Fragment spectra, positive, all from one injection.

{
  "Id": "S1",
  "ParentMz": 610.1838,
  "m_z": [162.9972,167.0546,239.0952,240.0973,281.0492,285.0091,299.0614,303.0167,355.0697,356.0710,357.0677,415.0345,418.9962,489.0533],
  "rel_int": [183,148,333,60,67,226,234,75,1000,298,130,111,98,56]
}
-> Likely siloxane background ion. Estimated probability 0.95. RT = 784 s

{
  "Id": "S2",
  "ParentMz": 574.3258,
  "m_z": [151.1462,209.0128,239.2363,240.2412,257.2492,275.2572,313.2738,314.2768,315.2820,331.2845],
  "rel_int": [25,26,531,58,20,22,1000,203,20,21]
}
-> A weak lead: SQMG 16:0, C25H48O11S, [M+NH4]+. Estimated probability 0.54. RT = 591 s.
Peak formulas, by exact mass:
- m/z 313.2738 C19H37O3+
- m/z 239.2363 C16H31O+

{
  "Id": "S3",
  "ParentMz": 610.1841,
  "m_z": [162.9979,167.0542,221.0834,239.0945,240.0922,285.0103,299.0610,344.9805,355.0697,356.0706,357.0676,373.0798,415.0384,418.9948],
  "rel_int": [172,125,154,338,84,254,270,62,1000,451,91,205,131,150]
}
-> Likely siloxane background ion. Estimated probability 0.95. RT = 790 s

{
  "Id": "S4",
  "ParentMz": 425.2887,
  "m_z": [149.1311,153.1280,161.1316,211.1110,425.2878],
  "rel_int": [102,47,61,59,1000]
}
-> Tentative composition C24H41O6+. Estimated probability 0.52. RT = 652 s.
Peak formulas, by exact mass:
- m/z 425.2878 C24H41O6+ (precursor)
- m/z 211.1110 C15H15O+
- m/z 161.1316 C12H17+
- m/z 149.1311 C11H17+
Chance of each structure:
- CC(CCOC(=O)CCC(=O)O)CCC1(C)C(C)CCC2(C)C1CC(O)C(O)C2(C)O as [M+H-H2O]+, p=23%
- CCCCCC=CCC=CCCCCCCCC(=O)OC(C)C(=O)OC(C)C(=O)O as [M+H]+, p=3%
- not listed, p=74%

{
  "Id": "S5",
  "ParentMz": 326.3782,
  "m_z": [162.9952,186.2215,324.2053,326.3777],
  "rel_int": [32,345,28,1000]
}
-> [M]+ of C22H48N; probably Didecyl-dimethylammonium, CCCCCCCCCC[N+](C)(C)CCCCCCCCCC or a near isomer. Likely class: Organonitrogen compounds. Estimated probability 0.80. RT = 751 s.
Peak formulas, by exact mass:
- m/z 326.3777 C22H48N+ (precursor)
- m/z 186.2215 C12H28N+
Chance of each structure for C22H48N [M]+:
- Didecyl-dimethylammonium, CCCCCCCCCC[N+](C)(C)CCCCCCCCCC, p=80%
- dimethyl-bis(8-methylnonyl)azanium, CC(C)CCCCCCC[N+](C)(C)CCCCCCCC(C)C, p=4%
- not listed, p=16%

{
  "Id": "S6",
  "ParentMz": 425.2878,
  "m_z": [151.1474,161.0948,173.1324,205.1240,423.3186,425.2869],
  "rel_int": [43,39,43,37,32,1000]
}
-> Tentative composition C24H41O6+. This scan alone may not settle the call. Estimated probability 0.68. RT = 650 s.
Peak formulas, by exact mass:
- m/z 425.2869 C24H41O6+ (precursor)
- m/z 173.1324 C13H17+
- m/z 161.0948 C11H13O+
- m/z 151.1474 C11H19+

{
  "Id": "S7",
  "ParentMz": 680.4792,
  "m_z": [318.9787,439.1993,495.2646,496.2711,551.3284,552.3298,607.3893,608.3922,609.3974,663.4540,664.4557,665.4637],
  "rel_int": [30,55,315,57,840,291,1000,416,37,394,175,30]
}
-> Likely Tris(2,4-di-tert-butylphenyl)phosphate, CC(C)(C)c1ccc(OP(=O)(Oc2ccc(C(C)(C)C)cc2C(C)(C)C)Oc2ccc(C(C)(C)C)cc2C(C)(C)C)c(C(C)(C)C)c1 (C42H63O4P, [M+NH4]+). Likely class: Organic phosphoric acids and derivatives. Estimated probability 0.80. RT = 807 s.
Peak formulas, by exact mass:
- m/z 663.4540 C42H64O4P+ loss of NH3
- m/z 607.3893 C38H56O4P+ loss of C4H11N
- m/z 551.3284 C34H48O4P+
- m/z 495.2646 C30H40O4P+
Chance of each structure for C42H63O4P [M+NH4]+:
- Tris(2,4-di-tert-butylphenyl)phosphate, CC(C)(C)c1ccc(OP(=O)(Oc2ccc(C(C)(C)C)cc2C(C)(C)C)Oc2ccc(C(C)(C)C)cc2C(C)(C)C)c(C(C)(C)C)c1, p=80%
- not listed, p=20%

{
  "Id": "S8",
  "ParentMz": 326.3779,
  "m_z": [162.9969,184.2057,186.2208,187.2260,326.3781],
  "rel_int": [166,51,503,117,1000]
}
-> [M]+ of C22H48N; probably Didecyl-dimethylammonium, CCCCCCCCCC[N+](C)(C)CCCCCCCCCC or a near isomer. Likely class: Organonitrogen compounds. Estimated probability 0.85. RT = 745 s.
Peak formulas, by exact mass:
- m/z 326.3781 C22H48N+ (precursor)
- m/z 186.2208 C12H28N+
- m/z 184.2057 C12H26N+
Chance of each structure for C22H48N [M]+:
- Didecyl-dimethylammonium, CCCCCCCCCC[N+](C)(C)CCCCCCCCCC, p=49%
- not listed, p=51%

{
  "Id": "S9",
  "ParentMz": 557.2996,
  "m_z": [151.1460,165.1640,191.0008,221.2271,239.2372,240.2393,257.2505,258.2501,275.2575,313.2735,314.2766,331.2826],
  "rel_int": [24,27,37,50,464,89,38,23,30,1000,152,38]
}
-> A weak lead: SQMG 16:0, C25H48O11S, [M+H]+. Estimated probability 0.65. RT = 591 s.
Peak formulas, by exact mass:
- m/z 313.2735 C19H37O3+
- m/z 239.2372 C16H31O+

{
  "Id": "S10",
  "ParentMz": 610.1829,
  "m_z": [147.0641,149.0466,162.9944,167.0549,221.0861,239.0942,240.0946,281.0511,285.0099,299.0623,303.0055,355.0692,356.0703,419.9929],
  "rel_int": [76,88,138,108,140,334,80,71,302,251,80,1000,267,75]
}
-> Likely siloxane background ion. Estimated probability 0.95. RT = 792 s

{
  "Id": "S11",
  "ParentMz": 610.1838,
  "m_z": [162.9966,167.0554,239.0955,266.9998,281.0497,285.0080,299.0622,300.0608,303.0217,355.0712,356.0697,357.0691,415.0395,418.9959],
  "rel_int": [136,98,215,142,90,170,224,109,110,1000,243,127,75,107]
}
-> Likely siloxane background ion. Estimated probability 0.95. RT = 791 s

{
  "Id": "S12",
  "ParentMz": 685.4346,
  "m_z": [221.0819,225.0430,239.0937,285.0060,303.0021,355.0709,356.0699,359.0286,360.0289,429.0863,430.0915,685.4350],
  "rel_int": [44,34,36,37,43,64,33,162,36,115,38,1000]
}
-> Likely siloxane background ion. Estimated probability 0.95. RT = 803 s

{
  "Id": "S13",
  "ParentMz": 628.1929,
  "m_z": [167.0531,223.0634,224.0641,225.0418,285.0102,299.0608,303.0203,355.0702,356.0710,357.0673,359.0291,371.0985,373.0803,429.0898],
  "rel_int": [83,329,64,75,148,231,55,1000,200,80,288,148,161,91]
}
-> Likely siloxane background ion. Estimated probability 0.95. RT = 670 s

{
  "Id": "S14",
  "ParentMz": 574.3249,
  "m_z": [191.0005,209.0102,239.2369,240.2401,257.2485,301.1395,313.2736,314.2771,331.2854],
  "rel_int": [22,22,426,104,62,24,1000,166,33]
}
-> A weak lead: SQMG 16:0, C25H48O11S, [M+NH4]+. Estimated probability 0.54. RT = 589 s.
Peak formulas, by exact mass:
- m/z 313.2736 C19H37O3+
- m/z 239.2369 C16H31O+

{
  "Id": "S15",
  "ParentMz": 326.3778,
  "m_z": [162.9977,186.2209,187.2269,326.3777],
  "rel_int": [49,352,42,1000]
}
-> [M]+ of C22H48N; probably Didecyl-dimethylammonium, CCCCCCCCCC[N+](C)(C)CCCCCCCCCC or a near isomer. Likely class: Organonitrogen compounds. Estimated probability 0.72. RT = 728 s.
Peak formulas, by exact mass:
- m/z 326.3777 C22H48N+ (precursor)
- m/z 186.2209 C12H28N+
Chance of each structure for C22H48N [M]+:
- Didecyl-dimethylammonium, CCCCCCCCCC[N+](C)(C)CCCCCCCCCC, p=72%
- dimethyl-bis(8-methylnonyl)azanium, CC(C)CCCCCCC[N+](C)(C)CCCCCCCC(C)C, p=3%
- not listed, p=25%

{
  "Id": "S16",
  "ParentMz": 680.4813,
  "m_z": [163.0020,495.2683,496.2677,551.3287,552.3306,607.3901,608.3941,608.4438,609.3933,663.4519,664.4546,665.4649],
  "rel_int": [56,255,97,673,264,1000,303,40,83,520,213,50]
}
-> Likely Tris(2,4-di-tert-butylphenyl)phosphate, CC(C)(C)c1ccc(OP(=O)(Oc2ccc(C(C)(C)C)cc2C(C)(C)C)Oc2ccc(C(C)(C)C)cc2C(C)(C)C)c(C(C)(C)C)c1 (C42H63O4P, [M+NH4]+). Likely class: Organic phosphoric acids and derivatives. Estimated probability 0.80. RT = 805 s.
Peak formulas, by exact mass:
- m/z 663.4519 C42H64O4P+ loss of NH3
- m/z 607.3901 C38H56O4P+ loss of C4H11N
- m/z 551.3287 C34H48O4P+
Chance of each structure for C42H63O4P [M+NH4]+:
- Tris(2,4-di-tert-butylphenyl)phosphate, CC(C)(C)c1ccc(OP(=O)(Oc2ccc(C(C)(C)C)cc2C(C)(C)C)Oc2ccc(C(C)(C)C)cc2C(C)(C)C)c(C(C)(C)C)c1, p=80%
- not listed, p=20%

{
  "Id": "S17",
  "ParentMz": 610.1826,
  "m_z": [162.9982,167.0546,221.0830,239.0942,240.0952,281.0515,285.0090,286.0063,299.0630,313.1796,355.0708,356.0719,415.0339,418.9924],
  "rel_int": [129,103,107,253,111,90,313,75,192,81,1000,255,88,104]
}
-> Likely siloxane background ion. Estimated probability 0.95. RT = 783 s

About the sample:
Source: Synechococcus sp.
MS platform: maXis
Preparation in this study: Seawater DOM extracted on PPL cartridges, mixed with Synechococcus extract at set ratios, dried, redissolved in 200 uL 50% methanol; C18 UHPLC, water/acetonitrile 0.1% formic acid gradient, positive mode DDA on maXis.
Sample metadata: material: seawater DOM plus 5 ug algae extract (low algae proportion); method: positive mode, MS2, maXis; extract: PPL solid phase extract in 50% methanol
Title: DOM LCMS Interlab Ring Trial - Lab 10
Tags: Interlab DOM LCMS ring trial
